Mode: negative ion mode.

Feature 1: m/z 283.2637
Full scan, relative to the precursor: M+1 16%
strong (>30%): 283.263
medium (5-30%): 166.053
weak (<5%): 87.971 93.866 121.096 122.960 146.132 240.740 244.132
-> Tentative composition C18H35O2-. RT = 20.6 min Collision energy 35.

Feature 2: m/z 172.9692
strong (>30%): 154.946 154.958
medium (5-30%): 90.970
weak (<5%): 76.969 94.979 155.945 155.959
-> Reads as inorganic or metal-containing ion. RT = 20.6 min Collision energy 35.

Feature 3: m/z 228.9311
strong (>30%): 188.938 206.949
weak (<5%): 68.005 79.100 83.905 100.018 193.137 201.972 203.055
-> Reads as inorganic or metal-containing ion. This scan alone may not settle the call. RT = 20.7 min Collision energy 35.

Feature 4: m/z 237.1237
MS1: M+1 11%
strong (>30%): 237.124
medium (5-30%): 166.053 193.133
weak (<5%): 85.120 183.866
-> Tentative composition C12H17N2O3-. This scan alone may not settle the call. RT = 20.7 min Collision energy 35.

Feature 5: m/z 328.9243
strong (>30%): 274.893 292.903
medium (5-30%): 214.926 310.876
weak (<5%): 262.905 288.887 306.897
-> Reads as inorganic or metal-containing ion. RT = 20.7 min Collision energy 35.

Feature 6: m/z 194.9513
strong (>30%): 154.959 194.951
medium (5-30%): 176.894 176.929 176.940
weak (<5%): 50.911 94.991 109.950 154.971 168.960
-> Reads as inorganic or metal-containing ion. RT = 20.8 min Collision energy 35.

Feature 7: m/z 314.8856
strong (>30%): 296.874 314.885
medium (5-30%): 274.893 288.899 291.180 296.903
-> Reads as inorganic or metal-containing ion. This scan alone may not settle the call. RT = 20.8 min Collision energy 35.

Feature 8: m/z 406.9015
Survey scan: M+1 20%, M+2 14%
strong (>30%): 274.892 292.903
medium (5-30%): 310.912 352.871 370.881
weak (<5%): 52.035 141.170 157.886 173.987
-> Reads as inorganic or metal-containing ion. RT = 20.8 min Collision energy 35.

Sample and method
Organism: Mus musculus
Mass spectrometer: Thermo Q Exactive Orbitrap
This injection: genotype: wild type dam; time: embryonic day 18; material: fetal brain; health: normal pregnancy (euglycemic); treatment: 13C-glucose infusion of dam for 3 hours
Project: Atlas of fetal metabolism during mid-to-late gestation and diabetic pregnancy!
